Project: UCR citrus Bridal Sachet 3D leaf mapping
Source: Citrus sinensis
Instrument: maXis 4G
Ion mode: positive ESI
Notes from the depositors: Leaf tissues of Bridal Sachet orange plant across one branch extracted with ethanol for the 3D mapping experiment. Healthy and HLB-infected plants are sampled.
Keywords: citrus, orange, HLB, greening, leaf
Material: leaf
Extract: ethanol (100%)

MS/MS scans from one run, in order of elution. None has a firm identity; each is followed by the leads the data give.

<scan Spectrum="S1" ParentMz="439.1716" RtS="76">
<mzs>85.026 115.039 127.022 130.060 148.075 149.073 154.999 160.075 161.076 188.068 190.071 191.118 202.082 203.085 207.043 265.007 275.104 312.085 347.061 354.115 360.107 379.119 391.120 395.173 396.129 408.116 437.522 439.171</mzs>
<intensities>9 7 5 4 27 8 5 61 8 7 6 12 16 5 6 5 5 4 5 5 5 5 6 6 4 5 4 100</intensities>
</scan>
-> Ion C20H27N2O9+, likely [M+H]+ of C20H26N2O9; structure open. This scan alone may not settle the call. Confidence 0.93.
Possible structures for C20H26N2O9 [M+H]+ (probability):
CNCCc1c[nH]c2ccc(OC3OC(COC(=O)CC(=O)O)C(O)C(O)C3O)cc12 (in silico), p=0.16
not listed, p=0.84
Peak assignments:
m/z 115.039 C5H7O3+
m/z 127.022 C2H7O6+
m/z 148.075 C9H10NO+
m/z 160.075 C10H10NO+
m/z 190.071 C7H12NO5+
m/z 191.118 C11H15N2O+
m/z 312.085 C17H14NO5+
m/z 354.115 C16H20NO8+
m/z 360.107 C18H18NO7+
m/z 396.129 C18H22NO9+
m/z 439.171 C20H27N2O9+ precursor

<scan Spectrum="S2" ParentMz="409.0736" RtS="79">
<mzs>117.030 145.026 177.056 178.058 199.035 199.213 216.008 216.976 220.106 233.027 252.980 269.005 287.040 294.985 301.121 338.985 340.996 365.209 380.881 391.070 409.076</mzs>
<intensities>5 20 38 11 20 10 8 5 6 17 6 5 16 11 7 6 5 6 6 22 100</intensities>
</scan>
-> Likely O-Feruloylgalactaric acid, COc1cc(C=CC(=O)OC(C(=O)O)C(O)C(O)C(O)C(=O)O)ccc1O (C16H18O11, [M+Na]+). This scan alone may not settle the call. Confidence 0.80.
Possible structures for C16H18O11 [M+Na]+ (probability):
O-Feruloylgalactaric acid, COc1cc(C=CC(=O)OC(C(=O)O)C(O)C(O)C(O)C(=O)O)ccc1O, p=0.80
not listed, p=0.20
Peak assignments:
m/z 117.030 C6H6NaO+
m/z 145.026 C7H6NaO2+
m/z 177.056 C10H9O3+ feruloyl acylium
m/z 199.035 C10H8NaO3+
m/z 287.040 C11H11O9+
m/z 409.076 C16H18NaO11+ precursor

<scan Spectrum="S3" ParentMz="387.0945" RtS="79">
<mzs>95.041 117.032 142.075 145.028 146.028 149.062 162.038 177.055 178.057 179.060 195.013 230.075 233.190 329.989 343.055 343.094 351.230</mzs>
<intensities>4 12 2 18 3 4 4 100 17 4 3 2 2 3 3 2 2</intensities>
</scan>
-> Ion C16H19O11+, likely [M+H]+ of C16H18O11; structure open. This scan alone may not settle the call. Confidence 0.92.
Possible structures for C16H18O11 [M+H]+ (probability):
O-Feruloylgalactaric acid, COc1cc(C=CC(=O)OC(C(=O)O)C(O)C(O)C(O)C(=O)O)ccc1O, p=0.26
not listed, p=0.74
Peak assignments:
m/z 117.032 C8H5O+
m/z 145.028 C9H5O2+
m/z 177.055 C10H9O3+

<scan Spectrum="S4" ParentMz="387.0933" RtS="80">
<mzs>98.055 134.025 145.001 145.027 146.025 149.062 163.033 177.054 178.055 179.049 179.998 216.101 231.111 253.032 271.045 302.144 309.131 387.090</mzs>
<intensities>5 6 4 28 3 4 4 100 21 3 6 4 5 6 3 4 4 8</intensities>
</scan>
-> Ion C16H19O11+, likely [M+H]+ of C16H18O11; structure open. This scan alone may not settle the call. Confidence 0.92.
Possible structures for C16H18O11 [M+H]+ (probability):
O-Feruloylgalactaric acid, COc1cc(C=CC(=O)OC(C(=O)O)C(O)C(O)C(O)C(=O)O)ccc1O, p=0.26
not listed, p=0.74
Peak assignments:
m/z 145.027 C9H5O2+
m/z 177.054 C10H9O3+
m/z 253.032 C11H9O7+
m/z 387.090 C16H19O11+ precursor

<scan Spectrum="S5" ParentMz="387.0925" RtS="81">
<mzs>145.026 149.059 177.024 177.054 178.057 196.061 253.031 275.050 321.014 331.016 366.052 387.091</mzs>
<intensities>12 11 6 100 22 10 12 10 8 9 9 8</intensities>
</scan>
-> Ion C16H19O11+, likely [M+H]+ of C16H18O11; structure open. This scan alone may not settle the call. Confidence 0.92.
Possible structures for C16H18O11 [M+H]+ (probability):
O-Feruloylgalactaric acid, COc1cc(C=CC(=O)OC(C(=O)O)C(O)C(O)C(O)C(=O)O)ccc1O, p=0.26
not listed, p=0.74
Peak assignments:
m/z 149.059 C9H9O2+
m/z 177.054 C10H9O3+
m/z 387.091 C16H19O11+ precursor

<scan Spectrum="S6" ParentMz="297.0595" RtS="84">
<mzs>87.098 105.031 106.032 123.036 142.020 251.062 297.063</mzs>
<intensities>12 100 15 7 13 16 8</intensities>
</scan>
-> Ion formula probably C13H13O8+. This scan alone may not settle the call. Much of the strong signal is not assigned to this ion.

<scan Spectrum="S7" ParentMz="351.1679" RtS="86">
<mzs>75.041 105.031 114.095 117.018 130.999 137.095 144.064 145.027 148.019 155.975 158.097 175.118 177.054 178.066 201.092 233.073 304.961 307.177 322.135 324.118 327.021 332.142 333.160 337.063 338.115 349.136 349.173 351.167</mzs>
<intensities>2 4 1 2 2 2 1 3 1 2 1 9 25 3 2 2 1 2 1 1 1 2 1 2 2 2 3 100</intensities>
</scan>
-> Ion C16H23N4O5+, likely [M+H]+ of C16H22N4O5; structure open. This scan alone may not settle the call. Confidence 0.78.
Possible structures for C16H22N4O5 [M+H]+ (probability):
COc1cc(C=CC(=O)NC(CCCNC(=N)N)C(=O)O)ccc1O (in silico), p=0.08
COc1ccc(C=CC(=O)NC(CCCN=C(N)N)C(=O)O)cc1O, p=0.05
COc1cc(C=CC(=O)OC(=O)C(N)CCCN=C(N)N)ccc1O, p=0.03
not listed, p=0.84
Peak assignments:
m/z 137.095 C9H13O+
m/z 144.064 C6H10NO3+
m/z 145.027 C9H5O2+
m/z 158.097 C11H12N+
m/z 175.118 C6H15N4O2+
m/z 177.054 C10H9O3+
m/z 201.092 C13H13O2+
m/z 307.177 C15H23N4O3+
m/z 322.135 C15H20N3O5+
m/z 351.167 C16H23N4O5+ precursor

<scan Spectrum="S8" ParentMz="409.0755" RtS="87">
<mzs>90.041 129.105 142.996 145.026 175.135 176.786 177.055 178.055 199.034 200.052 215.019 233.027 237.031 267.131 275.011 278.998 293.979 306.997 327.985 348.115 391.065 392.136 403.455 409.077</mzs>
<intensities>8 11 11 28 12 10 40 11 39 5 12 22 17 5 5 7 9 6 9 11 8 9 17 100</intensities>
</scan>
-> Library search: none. Formula candidates: C13H18ClN4O9+ (score 0.08, explains 77%). Neutral losses: H2O to 391.065. Low-mass fragments fit 142.996 C5H3O5+.

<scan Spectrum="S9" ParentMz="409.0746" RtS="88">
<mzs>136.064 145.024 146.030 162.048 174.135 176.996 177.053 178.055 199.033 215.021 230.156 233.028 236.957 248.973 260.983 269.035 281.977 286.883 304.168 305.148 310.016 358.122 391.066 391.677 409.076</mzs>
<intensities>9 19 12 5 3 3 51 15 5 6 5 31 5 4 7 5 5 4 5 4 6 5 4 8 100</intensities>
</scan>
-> Likely O-Feruloylgalactaric acid, COc1cc(C=CC(=O)OC(C(=O)O)C(O)C(O)C(O)C(=O)O)ccc1O (C16H18O11, [M+Na]+). This scan alone may not settle the call. Confidence 0.80.
Possible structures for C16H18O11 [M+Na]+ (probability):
O-Feruloylgalactaric acid, COc1cc(C=CC(=O)OC(C(=O)O)C(O)C(O)C(O)C(=O)O)ccc1O, p=0.80
not listed, p=0.20
Peak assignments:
m/z 145.024 C7H6NaO2+
m/z 233.028 C8H9O8+
m/z 260.983 C6H6NaO10+
m/z 391.066 C16H16NaO10+
m/z 409.076 C16H18NaO11+ precursor

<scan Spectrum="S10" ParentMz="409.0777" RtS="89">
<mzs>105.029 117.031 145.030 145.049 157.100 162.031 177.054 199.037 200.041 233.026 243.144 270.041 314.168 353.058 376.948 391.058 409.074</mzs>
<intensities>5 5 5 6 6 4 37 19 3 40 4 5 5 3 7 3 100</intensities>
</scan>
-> Tentatively O-Feruloylgalactaric acid, COc1cc(C=CC(=O)OC(C(=O)O)C(O)C(O)C(O)C(=O)O)ccc1O (C16H18O11, [M+Na]+). Confidence 0.66.
Possible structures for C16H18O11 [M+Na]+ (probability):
O-Feruloylgalactaric acid, COc1cc(C=CC(=O)OC(C(=O)O)C(O)C(O)C(O)C(=O)O)ccc1O, p=0.66
not listed, p=0.34
Peak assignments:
m/z 117.031 C6H6NaO+
m/z 145.049 C6H9O4+
m/z 177.054 C10H9O3+
m/z 233.026 C6H10NaO8+
m/z 391.058 C16H16NaO10+
m/z 409.074 C16H18NaO11+ precursor

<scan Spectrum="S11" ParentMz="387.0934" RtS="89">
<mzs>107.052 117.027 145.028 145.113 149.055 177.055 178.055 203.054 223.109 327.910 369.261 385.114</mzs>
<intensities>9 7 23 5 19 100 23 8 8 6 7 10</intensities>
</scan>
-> Ion C16H19O11+, likely [M+H]+ of C16H18O11; structure open. This scan alone may not settle the call. Confidence 0.92.
Possible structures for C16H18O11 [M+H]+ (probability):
O-Feruloylgalactaric acid, COc1cc(C=CC(=O)OC(C(=O)O)C(O)C(O)C(O)C(=O)O)ccc1O, p=0.26
not listed, p=0.74
Peak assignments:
m/z 145.028 C9H5O2+
m/z 177.055 C10H9O3+
m/z 203.054 C8H11O6+

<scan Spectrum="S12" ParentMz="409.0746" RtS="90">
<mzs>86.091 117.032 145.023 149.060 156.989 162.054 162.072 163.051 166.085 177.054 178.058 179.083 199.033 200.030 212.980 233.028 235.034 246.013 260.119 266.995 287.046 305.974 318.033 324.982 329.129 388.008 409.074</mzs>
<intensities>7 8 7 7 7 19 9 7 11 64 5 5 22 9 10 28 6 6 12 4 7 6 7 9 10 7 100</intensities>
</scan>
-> Ion formula probably C16H18NaO11+. Confidence 0.60.
Possible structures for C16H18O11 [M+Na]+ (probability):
O-Feruloylgalactaric acid, COc1cc(C=CC(=O)OC(C(=O)O)C(O)C(O)C(O)C(=O)O)ccc1O, p=0.14
not listed, p=0.86
Peak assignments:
m/z 149.060 C9H9O2+
m/z 177.054 C10H9O3+
m/z 233.028 C8H9O8+
m/z 409.074 C16H18NaO11+ precursor

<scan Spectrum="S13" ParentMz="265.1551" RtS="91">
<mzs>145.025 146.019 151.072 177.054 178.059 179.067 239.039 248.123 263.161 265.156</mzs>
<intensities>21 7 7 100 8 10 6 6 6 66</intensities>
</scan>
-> Likely Feruloylputrescine, COc1cc(C=CC(=O)NCCCCN)ccc1O (C14H20N2O3, [M+H]+). This scan alone may not settle the call. Confidence 0.72.
Possible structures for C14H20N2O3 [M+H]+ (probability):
Feruloylputrescine, COc1cc(C=CC(=O)NCCCCN)ccc1O, p=0.72
COc1ccc(C=CC(=O)NCCCCN)cc1O, p=0.06
not listed, p=0.22
Peak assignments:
m/z 177.054 C10H9O3+ feruloyl acylium
m/z 265.156 C14H21N2O3+ precursor

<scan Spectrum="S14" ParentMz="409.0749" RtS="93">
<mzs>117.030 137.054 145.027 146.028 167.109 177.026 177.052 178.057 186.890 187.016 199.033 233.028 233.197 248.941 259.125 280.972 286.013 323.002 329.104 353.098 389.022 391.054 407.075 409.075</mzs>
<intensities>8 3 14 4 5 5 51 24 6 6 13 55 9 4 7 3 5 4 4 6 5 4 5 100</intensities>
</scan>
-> Ion C16H18NaO11+, likely [M+Na]+ of C16H18O11; structure open. This scan alone may not settle the call. Confidence 0.72.
Possible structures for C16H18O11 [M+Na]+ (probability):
O-Feruloylgalactaric acid, COc1cc(C=CC(=O)OC(C(=O)O)C(O)C(O)C(O)C(=O)O)ccc1O, p=0.14
not listed, p=0.86
Peak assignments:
m/z 117.030 C6H6NaO+
m/z 409.075 C16H18NaO11+ precursor

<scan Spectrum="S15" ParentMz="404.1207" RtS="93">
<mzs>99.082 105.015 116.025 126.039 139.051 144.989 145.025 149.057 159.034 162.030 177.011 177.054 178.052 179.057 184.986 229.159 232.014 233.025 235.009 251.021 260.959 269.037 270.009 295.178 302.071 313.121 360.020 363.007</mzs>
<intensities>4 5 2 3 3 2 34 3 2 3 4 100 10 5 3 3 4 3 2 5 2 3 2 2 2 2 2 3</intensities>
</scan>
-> Ion formula probably C16H22NO11+. Another ion of the same compound would help confirm this. Confidence 0.80.
Peak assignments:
m/z 177.054 C10H9O3+

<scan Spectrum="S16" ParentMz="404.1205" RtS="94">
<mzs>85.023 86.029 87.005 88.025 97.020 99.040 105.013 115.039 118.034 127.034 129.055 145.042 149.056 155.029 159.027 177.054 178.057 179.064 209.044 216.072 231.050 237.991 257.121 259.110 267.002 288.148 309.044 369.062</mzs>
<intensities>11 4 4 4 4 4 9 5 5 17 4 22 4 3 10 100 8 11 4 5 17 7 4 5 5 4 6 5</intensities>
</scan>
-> Ion formula probably C16H22NO11+. Another ion of the same compound would help confirm this. Confidence 0.85.
Peak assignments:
m/z 115.039 C5H7O3+
m/z 129.055 C6H9O3+
m/z 159.027 C6H7O5+
m/z 177.054 C10H9O3+
m/z 209.044 C10H9O5+
m/z 216.072 C5H14NO8+
m/z 231.050 C9H11O7+
m/z 309.044 C10H13O11+

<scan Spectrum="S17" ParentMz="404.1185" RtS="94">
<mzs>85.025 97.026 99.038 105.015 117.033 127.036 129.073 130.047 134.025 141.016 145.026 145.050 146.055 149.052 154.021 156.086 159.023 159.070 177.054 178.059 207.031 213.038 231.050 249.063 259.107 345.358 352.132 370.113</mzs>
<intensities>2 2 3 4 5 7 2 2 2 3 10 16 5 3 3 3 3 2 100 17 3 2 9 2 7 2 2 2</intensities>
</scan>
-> [M+NH4]+ of C16H18O11; probably O-Feruloylgalactaric acid, COc1cc(C=CC(=O)OC(C(=O)O)C(O)C(O)C(O)C(=O)O)ccc1O or a near isomer. Confidence 0.74.
Possible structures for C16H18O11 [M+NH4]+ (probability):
O-Feruloylgalactaric acid, COc1cc(C=CC(=O)OC(C(=O)O)C(O)C(O)C(O)C(=O)O)ccc1O, p=0.45
not listed, p=0.55
Peak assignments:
m/z 117.033 C8H5O+
m/z 145.050 C6H9O4+
m/z 177.054 C10H9O3+
m/z 231.050 C9H11O7+

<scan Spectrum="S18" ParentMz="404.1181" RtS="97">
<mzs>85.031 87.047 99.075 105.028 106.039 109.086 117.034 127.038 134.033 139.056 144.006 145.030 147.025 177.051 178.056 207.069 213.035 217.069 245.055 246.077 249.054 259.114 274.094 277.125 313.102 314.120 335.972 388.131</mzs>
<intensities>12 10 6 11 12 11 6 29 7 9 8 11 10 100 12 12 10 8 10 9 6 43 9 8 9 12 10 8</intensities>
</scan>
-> Ion formula probably C16H22NO11+. This scan alone may not settle the call. Much of the strong signal is not assigned to this ion.

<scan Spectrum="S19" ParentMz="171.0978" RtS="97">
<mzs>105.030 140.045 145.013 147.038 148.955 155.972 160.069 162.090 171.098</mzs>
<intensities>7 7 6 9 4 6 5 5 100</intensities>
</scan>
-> Ion formula probably C7H16NaO3+. Another ion of the same compound would help confirm this.
